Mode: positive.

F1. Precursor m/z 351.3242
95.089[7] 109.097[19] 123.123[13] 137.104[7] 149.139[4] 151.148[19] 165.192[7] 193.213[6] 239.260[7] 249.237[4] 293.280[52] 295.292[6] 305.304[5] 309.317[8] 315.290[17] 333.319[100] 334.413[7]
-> The ion is C23H43O2+. A better scan would help confirm this. tR 1435 s.

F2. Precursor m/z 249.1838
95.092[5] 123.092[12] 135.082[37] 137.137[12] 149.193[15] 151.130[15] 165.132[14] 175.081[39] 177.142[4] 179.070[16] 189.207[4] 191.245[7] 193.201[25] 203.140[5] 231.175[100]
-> C16H25O2+; most likely C16H24O2 as [M+H]+. No structure assigned. Much of the strong signal is not assigned to this ion. tR 1274 s.

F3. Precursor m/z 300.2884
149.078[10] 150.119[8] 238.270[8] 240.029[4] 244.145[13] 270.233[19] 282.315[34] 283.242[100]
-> The ion is C18H38NO2+. Much of the strong signal is not assigned to this ion. tR 1569 s.

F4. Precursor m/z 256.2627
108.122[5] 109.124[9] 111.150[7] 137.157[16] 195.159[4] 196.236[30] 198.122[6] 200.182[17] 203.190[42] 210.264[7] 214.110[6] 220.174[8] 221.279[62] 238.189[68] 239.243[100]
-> Ion formula probably C16H34NO+. Much of the strong signal is not assigned to this ion. tR 1476 s.

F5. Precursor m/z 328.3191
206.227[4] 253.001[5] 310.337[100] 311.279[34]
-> Ion formula probably C20H42NO2+. A better scan would help confirm this. Much of the strong signal is not assigned to this ion. tR 931 s.

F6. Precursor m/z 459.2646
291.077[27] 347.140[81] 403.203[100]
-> Ion formula probably C27H40O4P+. tR 1572 s.
Peak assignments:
  291.077 = C15H16O4P+ (C12H24 lost)
  347.140 = C19H24O4P+ (C8H16 lost)
  403.203 = C23H32O4P+ (C4H8 lost)

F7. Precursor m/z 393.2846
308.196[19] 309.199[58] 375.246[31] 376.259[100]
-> Ion formula probably C21H37N4O3+. tR 503 s.
Structure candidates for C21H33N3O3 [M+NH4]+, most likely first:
  CC(C)(C)C(=O)Nc1cc(NC(=O)C(C)(C)C)cc(NC(=O)C(C)(C)C)c1: 0.35
  N-[3,5-bis(3-methylbutanoylamino)phenyl]-3-methylbutanamide, CC(C)CC(=O)Nc1cc(NC(=O)CC(C)C)cc(NC(=O)CC(C)C)c1: 0.18
  none of these: 0.47
Peak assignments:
  308.196 = C16H26N3O3+ (C5H11N lost)
  376.259 = C21H34N3O3+ (NH3 lost)

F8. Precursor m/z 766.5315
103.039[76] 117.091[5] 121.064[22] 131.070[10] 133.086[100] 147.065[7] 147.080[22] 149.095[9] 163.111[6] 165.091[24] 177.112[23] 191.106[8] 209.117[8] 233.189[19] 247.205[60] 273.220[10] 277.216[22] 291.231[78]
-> [M+NH4]+ of C39H72O13; a weak lead is CCCCCCCCCc1ccc(OCCOCCOCCOCCOCCOCCOCCOCCOCCOCCOCCOCCO)cc1 or something close to it. tR 850 s.
Structure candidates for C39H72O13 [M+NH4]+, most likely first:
  CCCCCCCCCc1ccc(OCCOCCOCCOCCOCCOCCOCCOCCOCCOCCOCCOCCO)cc1: 0.36
  CCC(C)CCC(CC)c1ccc(OCCOCCOCCOCCOCCOCCOCCOCCOCCOCCOCCOCCO)cc1: 0.04
  CCCCCCC(C)(C)c1ccc(OCCOCCOCCOCCOCCOCCOCCOCCOCCOCCOCCOCCO)cc1: 0.03
  none of these: 0.57
Peak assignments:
  103.039 = C4H7O3+
  117.091 = C6H13O2+
  121.064 = C8H9O+
  131.070 = C6H11O3+
  133.086 = C6H13O3+
  147.065 = C6H11O4+
  147.080 = C10H11O+
  149.095 = C10H13O+
  163.111 = C11H15O+
  165.091 = C10H13O2+
  177.112 = C8H17O4+
  191.106 = C12H15O2+
  209.117 = C12H17O3+
  233.189 = C16H25O+
  247.205 = C17H27O+
  273.220 = C19H29O+
  277.216 = C18H29O2+
  291.231 = C19H31O2+

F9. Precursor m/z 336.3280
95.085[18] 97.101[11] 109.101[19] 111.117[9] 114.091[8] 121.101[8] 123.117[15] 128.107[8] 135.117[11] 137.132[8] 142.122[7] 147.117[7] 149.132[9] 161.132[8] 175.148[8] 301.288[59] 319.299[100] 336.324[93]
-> By mass alone: 135.117 C10H15+, 123.117 C9H15+, 121.101 C9H13+, 111.117 C8H15+, 109.101 C8H13+, 97.101 C7H13+, 95.085 C7H11+. tR 1123 s.

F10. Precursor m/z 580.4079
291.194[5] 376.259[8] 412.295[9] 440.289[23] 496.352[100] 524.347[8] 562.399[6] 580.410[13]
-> Ion formula probably C35H54N3O4+. tR 1484 s.
Peak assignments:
  376.259 = C21H34N3O3+
  412.295 = C25H38N3O2+ (C10H16O2 lost)
  440.289 = C26H38N3O3+ (C9H16O lost)
  496.352 = C30H46N3O3+ (C5H8O lost)
  524.347 = C31H46N3O4+ (C4H8 lost)
  562.399 = C35H52N3O3+ (H2O lost)
  580.410 = C35H54N3O4+ (precursor)

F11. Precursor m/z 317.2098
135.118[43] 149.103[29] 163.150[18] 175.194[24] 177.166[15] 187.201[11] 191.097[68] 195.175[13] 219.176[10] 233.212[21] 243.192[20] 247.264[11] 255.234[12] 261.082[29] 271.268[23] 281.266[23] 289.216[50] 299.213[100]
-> Ion formula probably C20H29O3+. Much of the strong signal is not assigned to this ion. tR 1210 s.

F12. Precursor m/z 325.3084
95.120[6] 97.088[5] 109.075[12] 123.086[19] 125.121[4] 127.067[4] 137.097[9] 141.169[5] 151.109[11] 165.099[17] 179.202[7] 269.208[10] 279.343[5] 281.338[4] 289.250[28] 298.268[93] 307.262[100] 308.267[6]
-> The ion is C21H41O2+. A better scan would help confirm this. Much of the strong signal is not assigned to this ion. tR 1165 s.

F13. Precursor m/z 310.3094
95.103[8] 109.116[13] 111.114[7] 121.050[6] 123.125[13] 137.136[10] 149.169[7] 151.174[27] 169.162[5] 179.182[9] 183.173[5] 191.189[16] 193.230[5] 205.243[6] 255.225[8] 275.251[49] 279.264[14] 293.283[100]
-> The ion is C20H40NO+. Much of the strong signal is not assigned to this ion. tR 1237 s.

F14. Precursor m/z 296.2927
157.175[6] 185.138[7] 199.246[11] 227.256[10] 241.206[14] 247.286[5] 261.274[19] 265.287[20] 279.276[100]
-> The ion is C19H38NO+. A better scan would help confirm this. Much of the strong signal is not assigned to this ion. tR 1541 s.

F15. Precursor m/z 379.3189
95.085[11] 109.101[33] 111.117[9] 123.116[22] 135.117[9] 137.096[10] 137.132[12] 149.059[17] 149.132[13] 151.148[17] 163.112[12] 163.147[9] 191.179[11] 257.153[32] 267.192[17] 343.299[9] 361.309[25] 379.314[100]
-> Precursor loses H2O to 361.309, 2 H2O to 343.299. By mass alone: 163.147 C12H19+, 163.112 C11H15O+, 151.148 C11H19+, 149.132 C11H17+, 137.132 C10H17+, 135.117 C10H15+, 123.116 C9H15+, 111.117 C8H15+, 109.101 C8H13+, 95.085 C7H11+. tR 896 s.

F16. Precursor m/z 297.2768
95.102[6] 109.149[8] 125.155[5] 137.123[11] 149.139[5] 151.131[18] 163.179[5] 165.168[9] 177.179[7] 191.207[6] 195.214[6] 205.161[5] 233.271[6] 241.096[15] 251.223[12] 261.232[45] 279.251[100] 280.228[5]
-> The ion is C19H37O2+. A better scan would help confirm this. Much of the strong signal is not assigned to this ion. tR 1041 s.

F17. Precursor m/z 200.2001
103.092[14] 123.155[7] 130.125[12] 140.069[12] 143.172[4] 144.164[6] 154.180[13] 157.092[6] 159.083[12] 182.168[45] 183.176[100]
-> The ion is C12H26NO+. tR 686 s.

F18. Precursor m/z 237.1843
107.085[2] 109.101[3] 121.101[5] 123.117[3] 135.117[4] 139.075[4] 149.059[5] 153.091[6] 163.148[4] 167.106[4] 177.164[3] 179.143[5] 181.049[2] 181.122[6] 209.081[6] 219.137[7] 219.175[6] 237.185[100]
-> C15H25O2+; most likely C15H24O2 as [M+H]+. No structure assigned. tR 610 s.
Peak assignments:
  107.085 = C8H11+ (C7H14O2 lost)
  109.101 = C8H13+ (C7H12O2 lost)
  121.101 = C9H13+ (C6H12O2 lost)
  123.117 = C9H15+ (C6H10O2 lost)
  135.117 = C10H15+ (C5H10O2 lost)
  139.075 = C8H11O2+ (C7H14 lost)
  153.091 = C9H13O2+ (C6H12 lost)
  163.148 = C12H19+ (C3H6O2 lost)
  167.106 = C10H15O2+ (C5H10 lost)
  177.164 = C13H21+ (C2H4O2 lost)
  179.143 = C12H19O+ (C3H6O lost)
  181.122 = C11H17O2+ (C4H8 lost)
  219.175 = C15H23O+ (H2O lost)
  237.185 = C15H25O2+ (precursor)

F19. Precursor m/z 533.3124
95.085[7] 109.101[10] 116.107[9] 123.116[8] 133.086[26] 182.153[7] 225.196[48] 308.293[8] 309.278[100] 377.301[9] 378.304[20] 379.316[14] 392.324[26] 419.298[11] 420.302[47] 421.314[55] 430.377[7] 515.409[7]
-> By mass alone: 123.116 C9H15+, 109.101 C8H13+, 95.085 C7H11+. tR 1353 s.

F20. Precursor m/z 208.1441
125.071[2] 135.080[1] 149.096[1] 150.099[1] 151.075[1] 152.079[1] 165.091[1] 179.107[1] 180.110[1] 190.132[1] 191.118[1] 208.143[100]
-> C11H18N3O+; most likely C11H17N3O as [M+H]+. No structure assigned. tR 489 s.

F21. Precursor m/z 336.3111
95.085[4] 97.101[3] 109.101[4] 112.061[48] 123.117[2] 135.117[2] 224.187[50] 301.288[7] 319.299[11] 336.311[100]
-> Tentatively CC(C)(C)CC(C)(C)Nc1ncnc(NC(C)(C)CC(C)(C)C)n1 (C19H37N5, [M+H]+). Likely class: Triazines. tR 1339 s.
Structure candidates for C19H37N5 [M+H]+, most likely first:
  CC(C)(C)CC(C)(C)Nc1ncnc(NC(C)(C)CC(C)(C)C)n1: 0.52
  2-N,4-N-bis(2-ethylhexyl)-1,3,5-triazine-2,4-diamine, CCCCC(CC)CNc1ncnc(NCC(CC)CCCC)n1: 0.06
  CCC(C)(C)C(C)(C)Nc1ncnc(NC(C)(C)C(C)(C)CC)n1: 0.04
  none of these: 0.38
Peak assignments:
  95.085 = C7H11+
  97.101 = C7H13+
  109.101 = C8H13+
  123.117 = C9H15+
  135.117 = C10H15+
  224.187 = C11H22N5+ (C8H16 lost)
  336.311 = C19H38N5+ (precursor)

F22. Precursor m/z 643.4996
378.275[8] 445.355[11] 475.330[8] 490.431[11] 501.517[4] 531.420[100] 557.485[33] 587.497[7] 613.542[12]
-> Ranked ion formulas (unconfirmed): C39H67N2O5+ 0.26. tR 1269 s.

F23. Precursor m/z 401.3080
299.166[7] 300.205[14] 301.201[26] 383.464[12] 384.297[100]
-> Ion formula probably C22H42NO5+. What was isolated is the M+1 isotope of that ion. tR 842 s.

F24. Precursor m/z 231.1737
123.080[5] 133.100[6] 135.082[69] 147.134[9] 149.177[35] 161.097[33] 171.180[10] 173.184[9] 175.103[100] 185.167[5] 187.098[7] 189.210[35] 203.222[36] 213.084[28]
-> The ion is C16H23O+. A better scan would help confirm this. Much of the strong signal is not assigned to this ion. tR 557 s.

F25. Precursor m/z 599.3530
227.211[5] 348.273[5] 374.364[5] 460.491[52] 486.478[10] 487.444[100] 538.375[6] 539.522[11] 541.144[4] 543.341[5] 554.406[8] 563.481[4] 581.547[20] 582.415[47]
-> Ion formula probably C33H52NaO8+. Another ion of the same compound would help confirm this. tR 958 s.

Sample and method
Species: Homo sapiens
Acquired on: LTQ Orbitrap Velos
Time: 0 h
Method: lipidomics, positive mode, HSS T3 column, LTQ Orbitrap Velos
Extract: MPLEx chloroform phase (lipids)
Material: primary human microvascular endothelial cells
Treatment: mock infection
Study: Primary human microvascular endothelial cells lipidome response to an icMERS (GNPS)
